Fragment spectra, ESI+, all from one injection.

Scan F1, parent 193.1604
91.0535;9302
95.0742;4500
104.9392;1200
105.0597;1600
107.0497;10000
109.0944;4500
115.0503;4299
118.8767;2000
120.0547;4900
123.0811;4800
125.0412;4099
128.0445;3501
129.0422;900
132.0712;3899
Candidate ion formulas, none certain: C13H21O+ (score 0.24, explains 39%). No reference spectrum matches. Observed at 14.8 min.

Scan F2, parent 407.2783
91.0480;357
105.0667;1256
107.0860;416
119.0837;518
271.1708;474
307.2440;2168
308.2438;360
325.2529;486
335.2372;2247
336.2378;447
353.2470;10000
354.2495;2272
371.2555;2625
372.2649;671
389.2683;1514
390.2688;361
Tentatively 3-alpha-7-beta-12-keto, CC(CCC(=O)O)C1CCC2C3C(O)CC4CC(O)CCC4(C)C3CC(=O)C12C (C24H38O5, [M+H]+). Observed at 15.2 min.
Chance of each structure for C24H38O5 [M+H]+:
0.62 3-alpha-7-beta-12-keto, CC(CCC(=O)O)C1CCC2C3C(O)CC4CC(O)CCC4(C)C3CC(=O)C12C
0.04 3alpha,12beta-Dihydroxy-11-oxo-5beta-cholan-24-oic Acid, CC(CCC(=O)O)C1CCC2C3CCC4CC(O)CCC4(C)C3C(=O)C(O)C12C
0.03 3alpha,9alpha-Dihydroxy-11-oxo-5beta-cholan-24-oic Acid, CC(CCC(=O)O)C1CCC2C3CCC4CC(O)CCC4(C)C3(O)C(=O)CC12C
0.03 CC(CCC(=O)O)C1CCC2C3C(O)C(=O)C4CC(O)CCC4(C)C3CCC12C
0.28 not listed
Peaks:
107.0860 = C8H11+
119.0837 = C9H11+
325.2529 = C23H33O+ (CH6O4 lost)
335.2372 = C24H31O+ (H8O4 lost)
353.2470 = C24H33O2+ (3 H2O lost)
371.2555 = C24H35O3+ (2 H2O lost)
389.2683 = C24H37O4+ (H2O lost)

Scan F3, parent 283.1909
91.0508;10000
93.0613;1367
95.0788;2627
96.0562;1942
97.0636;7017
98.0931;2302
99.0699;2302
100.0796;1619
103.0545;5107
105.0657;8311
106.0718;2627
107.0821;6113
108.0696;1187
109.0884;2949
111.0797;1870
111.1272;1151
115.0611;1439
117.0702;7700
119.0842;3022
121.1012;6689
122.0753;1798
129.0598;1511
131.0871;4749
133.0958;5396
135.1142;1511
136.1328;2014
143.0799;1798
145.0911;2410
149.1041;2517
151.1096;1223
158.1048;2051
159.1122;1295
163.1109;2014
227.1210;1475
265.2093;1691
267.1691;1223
Tentative composition C16H27O4+. Some main peaks are unassigned, so the spectrum may be mixed. Observed at 15.2 min.

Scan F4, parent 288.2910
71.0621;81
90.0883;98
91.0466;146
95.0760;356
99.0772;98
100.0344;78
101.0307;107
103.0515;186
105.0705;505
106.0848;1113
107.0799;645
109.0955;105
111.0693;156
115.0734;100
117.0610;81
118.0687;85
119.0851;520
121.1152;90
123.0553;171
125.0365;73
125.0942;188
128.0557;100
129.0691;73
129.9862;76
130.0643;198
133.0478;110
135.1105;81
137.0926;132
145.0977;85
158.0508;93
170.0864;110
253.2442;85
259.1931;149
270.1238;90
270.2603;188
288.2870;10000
Tentative composition C17H38NO2+. A better scan would help confirm this. Observed at 15.2 min.

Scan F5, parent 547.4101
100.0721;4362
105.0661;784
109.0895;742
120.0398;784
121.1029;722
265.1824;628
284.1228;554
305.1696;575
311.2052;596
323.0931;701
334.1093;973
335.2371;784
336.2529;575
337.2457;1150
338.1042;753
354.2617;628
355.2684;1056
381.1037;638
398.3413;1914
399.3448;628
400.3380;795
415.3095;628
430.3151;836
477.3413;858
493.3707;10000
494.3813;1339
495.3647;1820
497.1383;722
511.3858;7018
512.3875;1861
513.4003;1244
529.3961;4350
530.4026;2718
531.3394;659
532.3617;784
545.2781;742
Mass differences fit H2O to 529.3961, 2 H2O to 511.3858. Formula: undetermined. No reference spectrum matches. Observed at 15.5 min.

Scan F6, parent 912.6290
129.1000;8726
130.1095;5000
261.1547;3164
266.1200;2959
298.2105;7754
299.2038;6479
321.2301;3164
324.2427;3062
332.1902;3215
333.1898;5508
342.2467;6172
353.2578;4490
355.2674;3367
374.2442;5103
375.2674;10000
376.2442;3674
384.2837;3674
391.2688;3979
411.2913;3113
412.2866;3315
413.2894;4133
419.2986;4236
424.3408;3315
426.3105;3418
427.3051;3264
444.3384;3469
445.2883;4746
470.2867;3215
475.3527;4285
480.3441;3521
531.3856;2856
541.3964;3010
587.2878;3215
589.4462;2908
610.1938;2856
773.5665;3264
Tentative composition C52H86N3O10+. Another ion of the same compound would help confirm this. Observed at 15.8 min.
Peaks:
129.1000 = C6H13N2O+
266.1200 = C10H20NO7+
298.2105 = C15H28N3O3+
321.2301 = C22H29N2+
324.2427 = C21H30N3+
333.1898 = C16H29O7+
353.2578 = C23H33N2O+
375.2674 = C27H35O+
419.2986 = C22H43O7+
589.4462 = C36H61O6+

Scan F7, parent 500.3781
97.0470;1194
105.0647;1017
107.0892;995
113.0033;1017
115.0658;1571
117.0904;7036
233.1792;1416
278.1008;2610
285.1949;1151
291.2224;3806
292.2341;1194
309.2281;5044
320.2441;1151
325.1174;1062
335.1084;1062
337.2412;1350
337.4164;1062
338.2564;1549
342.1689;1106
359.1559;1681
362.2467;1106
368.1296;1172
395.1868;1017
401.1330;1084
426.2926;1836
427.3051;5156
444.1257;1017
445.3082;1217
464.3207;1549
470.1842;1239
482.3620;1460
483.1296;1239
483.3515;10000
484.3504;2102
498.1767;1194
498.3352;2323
Mass differences fit NH3 to 483.3515, H2O to 482.3620. Formula: undetermined. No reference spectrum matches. Observed at 15.9 min.

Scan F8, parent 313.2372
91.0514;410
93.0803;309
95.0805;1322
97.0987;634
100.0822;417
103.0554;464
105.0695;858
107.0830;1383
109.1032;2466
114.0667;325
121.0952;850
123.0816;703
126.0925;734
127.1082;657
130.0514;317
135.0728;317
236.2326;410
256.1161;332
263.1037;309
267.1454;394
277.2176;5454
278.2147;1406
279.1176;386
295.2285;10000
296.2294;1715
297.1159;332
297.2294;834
C18H33O4+; most likely C18H32O4 as [M+H]+. No structure assigned. Observed at 16.1 min.
Peaks:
103.0554 = C8H7+
105.0695 = C8H9+
123.0816 = C8H11O+
277.2176 = C18H29O2+ (2 H2O lost)
295.2285 = C18H31O3+ (H2O lost)

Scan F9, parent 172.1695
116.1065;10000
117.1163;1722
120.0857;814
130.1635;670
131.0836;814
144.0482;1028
C10H22NO+; most likely C10H21NO as [M+H]+. No structure assigned. A better scan would help confirm this. Observed at 16.8 min.
Peaks:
116.1065 = C6H14NO+ (C4H8 lost)

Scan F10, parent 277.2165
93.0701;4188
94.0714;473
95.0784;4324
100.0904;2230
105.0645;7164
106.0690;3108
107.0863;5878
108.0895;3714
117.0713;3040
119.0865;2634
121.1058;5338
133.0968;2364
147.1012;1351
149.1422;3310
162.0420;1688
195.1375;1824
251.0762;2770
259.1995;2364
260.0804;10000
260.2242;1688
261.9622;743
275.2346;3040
Tentative composition C18H29O2+. Some main peaks are unassigned, so the spectrum may be mixed. Observed at 16.9 min.

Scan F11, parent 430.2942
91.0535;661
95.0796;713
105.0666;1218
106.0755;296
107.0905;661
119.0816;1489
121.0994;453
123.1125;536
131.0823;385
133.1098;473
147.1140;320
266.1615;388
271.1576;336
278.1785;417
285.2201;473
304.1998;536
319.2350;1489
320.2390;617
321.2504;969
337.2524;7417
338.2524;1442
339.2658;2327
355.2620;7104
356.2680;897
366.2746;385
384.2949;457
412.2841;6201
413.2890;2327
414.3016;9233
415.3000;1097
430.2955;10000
The ion is C26H40NO4+. Another ion of the same compound would help confirm this. Observed at 17.4 min.
Peaks:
91.0535 = C7H7+
121.0994 = C9H13+
285.2201 = C20H29O+
337.2524 = C24H33O+ (C2H7NO3 lost)
339.2658 = C24H35O+ (C2H5NO3 lost)
355.2620 = C24H35O2+ (C2H5NO2 lost)
412.2841 = C26H38NO3+ (H2O lost)
430.2955 = C26H40NO4+ (precursor)

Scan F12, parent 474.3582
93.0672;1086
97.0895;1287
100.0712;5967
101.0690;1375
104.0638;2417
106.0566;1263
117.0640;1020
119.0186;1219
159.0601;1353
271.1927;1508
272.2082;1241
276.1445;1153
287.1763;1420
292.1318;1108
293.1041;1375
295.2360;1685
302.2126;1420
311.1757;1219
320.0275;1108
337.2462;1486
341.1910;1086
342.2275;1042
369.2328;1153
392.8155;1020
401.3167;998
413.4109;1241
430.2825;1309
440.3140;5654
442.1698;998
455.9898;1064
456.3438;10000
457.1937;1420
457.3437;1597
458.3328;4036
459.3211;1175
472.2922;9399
The ion is C29H48NO4+. Another ion of the same compound would help confirm this. Some main peaks are unassigned, so the spectrum may be mixed. Observed at 17.6 min.

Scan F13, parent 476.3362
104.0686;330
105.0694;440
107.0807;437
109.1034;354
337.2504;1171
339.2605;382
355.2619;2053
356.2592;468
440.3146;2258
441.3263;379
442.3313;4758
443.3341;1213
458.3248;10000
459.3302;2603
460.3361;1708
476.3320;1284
C28H46NO5+; most likely C28H45NO5 as [M+H]+. No structure assigned. Observed at 17.7 min.
Chance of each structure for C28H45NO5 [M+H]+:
0.15 CC(CCC(=O)NCCCC(=O)O)C1CCC2C3CCC4CC(=O)CCC4(C)C3CC(O)C12C (in silico)
0.85 not listed
Peaks:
105.0694 = C8H9+
355.2619 = C24H35O2+
356.2592 = C23H34NO2+
440.3146 = C28H42NO3+ (2 H2O lost)
458.3248 = C28H44NO4+ (H2O lost)
476.3320 = C28H46NO5+ (precursor)

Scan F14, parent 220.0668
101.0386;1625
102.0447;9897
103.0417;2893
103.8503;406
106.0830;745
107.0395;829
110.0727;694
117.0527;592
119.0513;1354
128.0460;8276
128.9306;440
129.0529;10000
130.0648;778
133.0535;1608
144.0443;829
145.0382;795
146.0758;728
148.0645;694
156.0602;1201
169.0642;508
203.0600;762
By mass alone: 117.0527 C5H9O3+. Formula: undetermined. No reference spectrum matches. Observed at 17.8 min.

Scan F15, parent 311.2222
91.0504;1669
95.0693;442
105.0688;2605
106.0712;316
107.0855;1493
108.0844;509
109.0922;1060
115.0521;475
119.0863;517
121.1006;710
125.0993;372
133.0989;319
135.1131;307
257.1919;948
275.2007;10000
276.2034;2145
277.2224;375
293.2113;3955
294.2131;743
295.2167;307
C18H31O4+; most likely C18H30O4 as [M+H]+. No structure assigned. Observed at 17.9 min.
Peaks:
105.0688 = C8H9+
107.0855 = C8H11+
115.0521 = C9H7+
119.0863 = C9H11+
121.1006 = C9H13+
275.2007 = C18H27O2+ (2 H2O lost)
293.2113 = C18H29O3+ (H2O lost)

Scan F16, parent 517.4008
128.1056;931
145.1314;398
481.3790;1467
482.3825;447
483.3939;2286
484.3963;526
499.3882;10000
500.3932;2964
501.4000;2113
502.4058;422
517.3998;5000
Tentative composition C31H53N2O4+. Observed at 17.9 min.
Chance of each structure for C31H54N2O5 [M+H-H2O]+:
0.10 N-acetyl-cadaverine-CA, CC(=O)NCCCCCNC(=O)CCC(C)C1CCC2C3C(O)CC4CC(O)CCC4(C)C3CC(O)C12C (in silico)
0.90 not listed
Peaks:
128.1056 = C7H14NO+
481.3790 = C31H49N2O2+ (2 H2O lost)
499.3882 = C31H51N2O3+ (H2O lost)
517.3998 = C31H53N2O4+ (precursor)

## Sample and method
Organism: Bacteria (unidentified marine isolate)
Instrument: micrOTOF-Q II
Sample: method: C18 reverse phase, ESI positive, micrOTOF-Q II; material: bacterial culture extract; extract: ethyl acetate; insecticidal activity class: C; medium: A1 liquid medium
Data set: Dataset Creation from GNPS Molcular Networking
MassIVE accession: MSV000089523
